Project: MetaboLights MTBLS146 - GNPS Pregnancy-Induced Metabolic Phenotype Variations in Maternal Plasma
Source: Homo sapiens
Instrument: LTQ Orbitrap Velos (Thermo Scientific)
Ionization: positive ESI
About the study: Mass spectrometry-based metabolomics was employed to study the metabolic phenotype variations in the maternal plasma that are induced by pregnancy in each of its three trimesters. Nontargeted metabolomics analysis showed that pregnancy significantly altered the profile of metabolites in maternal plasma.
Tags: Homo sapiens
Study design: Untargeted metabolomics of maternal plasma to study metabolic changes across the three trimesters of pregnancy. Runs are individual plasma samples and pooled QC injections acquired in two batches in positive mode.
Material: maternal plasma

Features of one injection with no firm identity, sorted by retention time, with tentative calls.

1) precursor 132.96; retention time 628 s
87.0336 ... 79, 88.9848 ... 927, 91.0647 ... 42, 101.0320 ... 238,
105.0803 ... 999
Likely inorganic or metal-containing ion. A better scan would help confirm this. Estimated probability 0.78.

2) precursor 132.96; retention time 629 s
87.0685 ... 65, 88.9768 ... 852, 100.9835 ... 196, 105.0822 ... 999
Likely inorganic or metal-containing ion. A better scan would help confirm this. Estimated probability 0.78.

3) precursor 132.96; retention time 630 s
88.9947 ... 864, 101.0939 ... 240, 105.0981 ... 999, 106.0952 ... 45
Likely inorganic or metal-containing ion. A better scan would help confirm this. Estimated probability 0.78.

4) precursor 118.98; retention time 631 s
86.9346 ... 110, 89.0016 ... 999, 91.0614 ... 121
Likely inorganic or metal-containing ion. A better scan would help confirm this. Estimated probability 0.78.

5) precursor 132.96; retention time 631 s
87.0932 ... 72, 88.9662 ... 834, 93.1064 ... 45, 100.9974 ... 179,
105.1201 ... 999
Likely inorganic or metal-containing ion. A better scan would help confirm this. Estimated probability 0.78.

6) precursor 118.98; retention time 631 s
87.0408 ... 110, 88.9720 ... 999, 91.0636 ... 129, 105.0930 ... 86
Likely inorganic or metal-containing ion. A better scan would help confirm this. Estimated probability 0.78.

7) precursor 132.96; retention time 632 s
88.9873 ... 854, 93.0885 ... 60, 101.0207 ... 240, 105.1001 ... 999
Likely inorganic or metal-containing ion. A better scan would help confirm this. Estimated probability 0.78.

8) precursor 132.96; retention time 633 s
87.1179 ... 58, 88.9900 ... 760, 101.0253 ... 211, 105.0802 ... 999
Likely inorganic or metal-containing ion. A better scan would help confirm this. Estimated probability 0.78.

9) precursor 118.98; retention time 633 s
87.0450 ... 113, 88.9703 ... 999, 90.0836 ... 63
Likely inorganic or metal-containing ion. A better scan would help confirm this. Estimated probability 0.78.

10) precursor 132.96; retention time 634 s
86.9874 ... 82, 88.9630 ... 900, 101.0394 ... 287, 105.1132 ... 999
Likely inorganic or metal-containing ion. A better scan would help confirm this. Estimated probability 0.78.

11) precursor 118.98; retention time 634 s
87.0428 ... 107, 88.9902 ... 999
Likely inorganic or metal-containing ion. A better scan would help confirm this. Estimated probability 0.78.

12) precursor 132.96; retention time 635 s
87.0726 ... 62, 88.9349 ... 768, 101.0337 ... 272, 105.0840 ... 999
Likely inorganic or metal-containing ion. A better scan would help confirm this. Estimated probability 0.78.

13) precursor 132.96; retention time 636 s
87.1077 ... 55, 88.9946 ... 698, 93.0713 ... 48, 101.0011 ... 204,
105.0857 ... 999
Likely inorganic or metal-containing ion. A better scan would help confirm this. Estimated probability 0.78.

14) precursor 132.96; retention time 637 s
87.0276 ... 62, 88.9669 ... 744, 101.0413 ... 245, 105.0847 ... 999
Likely inorganic or metal-containing ion. A better scan would help confirm this. Estimated probability 0.78.

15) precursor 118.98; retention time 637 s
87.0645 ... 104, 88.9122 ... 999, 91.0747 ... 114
Likely inorganic or metal-containing ion. A better scan would help confirm this. Estimated probability 0.78.

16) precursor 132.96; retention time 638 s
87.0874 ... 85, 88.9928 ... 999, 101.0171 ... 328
Likely inorganic or metal-containing ion. A better scan would help confirm this. Estimated probability 0.78.

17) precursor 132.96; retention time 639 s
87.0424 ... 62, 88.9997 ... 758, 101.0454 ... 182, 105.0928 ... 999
Likely inorganic or metal-containing ion. A better scan would help confirm this. Estimated probability 0.78.

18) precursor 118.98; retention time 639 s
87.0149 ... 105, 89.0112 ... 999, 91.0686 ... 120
Likely inorganic or metal-containing ion. A better scan would help confirm this. Estimated probability 0.78.

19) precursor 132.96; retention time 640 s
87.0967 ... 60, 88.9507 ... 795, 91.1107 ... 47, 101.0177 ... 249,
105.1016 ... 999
Likely inorganic or metal-containing ion. A better scan would help confirm this. Estimated probability 0.78.

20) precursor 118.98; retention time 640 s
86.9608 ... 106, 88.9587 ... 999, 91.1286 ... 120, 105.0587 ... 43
Likely inorganic or metal-containing ion. A better scan would help confirm this. Estimated probability 0.78.

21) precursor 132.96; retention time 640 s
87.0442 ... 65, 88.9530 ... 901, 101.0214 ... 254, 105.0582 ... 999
Likely inorganic or metal-containing ion. A better scan would help confirm this. Estimated probability 0.78.

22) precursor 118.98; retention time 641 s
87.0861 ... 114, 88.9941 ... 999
Likely inorganic or metal-containing ion. A better scan would help confirm this. Estimated probability 0.78.
